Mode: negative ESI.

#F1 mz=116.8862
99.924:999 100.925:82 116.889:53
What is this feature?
Reads as inorganic or metal-containing ion. A better scan would help confirm this. The spectrum may be mixed. Eluted at 38.5 min. Energy setting: 21.5.

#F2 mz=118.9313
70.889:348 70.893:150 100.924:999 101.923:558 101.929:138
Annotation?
Reads as inorganic or metal-containing ion. The spectrum may be mixed. Eluted at 38.5 min. Energy setting: 21.5.

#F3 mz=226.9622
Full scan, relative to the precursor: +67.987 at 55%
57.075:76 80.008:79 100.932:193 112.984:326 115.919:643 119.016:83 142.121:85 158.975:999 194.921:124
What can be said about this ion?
Reads as inorganic or metal-containing ion. Eluted at 38.5 min. Energy setting: 21.5.

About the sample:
Sample origin: Solanum lycopersicum
MS platform: Thermo Q Exactive Plus Orbitrap
Sample metadata: material: roots; extract: isopropanol/chloroform/methanol lipid extraction; treatment: hypoxia (48 h waterlogging); method: C30 reversed phase, negative mode; strain: Moneymaker; chromatography: Reversed phase; Thermo Accucore C30 (150 x 2.1mm,2.6um)
Project: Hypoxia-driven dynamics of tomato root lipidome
